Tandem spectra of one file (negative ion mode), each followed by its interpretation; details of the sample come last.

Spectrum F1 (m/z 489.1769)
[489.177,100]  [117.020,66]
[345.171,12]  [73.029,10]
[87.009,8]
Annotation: Tentative composition C25H29O10-.
Fragment ions: 489.177: precursor; 345.171: C20H25O5-; 117.020: C4H5O4-; 87.009: C3H3O3-; 73.029: C3H5O2-

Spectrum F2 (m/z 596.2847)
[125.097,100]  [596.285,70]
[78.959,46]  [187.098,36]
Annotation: A weak lead: PC 18:2;O4, C26H48NO12P, [M-H]-.
Fragment ions: 596.285: precursor; 187.098: C9H15O4-; 125.097: C8H13O-; 78.959: O3P-

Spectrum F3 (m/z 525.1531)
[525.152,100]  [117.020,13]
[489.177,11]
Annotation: Tentative composition C25H30ClO10-.
Fragment ions: 525.152: precursor; 489.177: C25H29O10-; 117.020: C4H5O4-

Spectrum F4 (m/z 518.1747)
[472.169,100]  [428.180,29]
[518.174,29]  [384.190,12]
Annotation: The ion is C26H29O11-. The selected precursor is its M+1 isotope peak.

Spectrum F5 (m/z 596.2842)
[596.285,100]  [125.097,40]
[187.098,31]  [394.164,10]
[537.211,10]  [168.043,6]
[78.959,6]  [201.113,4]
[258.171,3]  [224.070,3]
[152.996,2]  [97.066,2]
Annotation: A weak lead: PC 18:2;O4, C26H48NO12P, [M-H]-.
Fragment ions: 596.285: precursor; 537.211: C23H38O12P-; 394.164: C16H29NO8P-; 258.171: C13H24NO4-; 224.070: C7H15NO5P-; 201.113: C10H17O4-; 187.098: C9H15O4-; 168.043: C4H11NO4P-; 152.996: C3H6O5P-; 125.097: C8H13O-; 97.066: C6H9O-; 78.959: O3P-

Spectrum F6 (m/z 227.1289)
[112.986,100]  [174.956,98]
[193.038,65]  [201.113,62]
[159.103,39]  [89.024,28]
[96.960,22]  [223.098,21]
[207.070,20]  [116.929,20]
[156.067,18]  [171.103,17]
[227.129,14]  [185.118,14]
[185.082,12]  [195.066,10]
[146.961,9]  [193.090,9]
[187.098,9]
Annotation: Mass differences fit C2H2O to 185.118, C3H6 to 185.082. Low-mass fragments fit 171.103 C9H15O3-, 159.103 C8H15O3-, 156.067 C7H10NO3-, 89.024 C3H5O3-. Often a marker: 89.024 (lactate); isomers are possible. Formula: undetermined. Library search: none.

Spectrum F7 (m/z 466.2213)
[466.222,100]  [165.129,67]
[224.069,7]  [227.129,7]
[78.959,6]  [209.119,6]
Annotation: A weak lead: LPC 12:2;O2, C20H38NO9P, [M-H]-.
Fragment ions: 466.222: precursor; 227.129: C12H19O4-; 224.069: C7H15NO5P-; 209.119: C12H17O3-; 165.129: C11H17O-; 78.959: O3P-

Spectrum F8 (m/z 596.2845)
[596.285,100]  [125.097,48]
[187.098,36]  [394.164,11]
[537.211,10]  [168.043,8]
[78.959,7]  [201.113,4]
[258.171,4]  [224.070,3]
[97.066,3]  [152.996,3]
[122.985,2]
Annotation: A weak lead: PC 18:2;O4, C26H48NO12P, [M-H]-.
Fragment ions: 596.285: precursor; 537.211: C23H38O12P-; 394.164: C16H29NO8P-; 258.171: C13H24NO4-; 224.070: C7H15NO5P-; 201.113: C10H17O4-; 187.098: C9H15O4-; 168.043: C4H11NO4P-; 152.996: C3H6O5P-; 125.097: C8H13O-; 97.066: C6H9O-; 78.959: O3P-
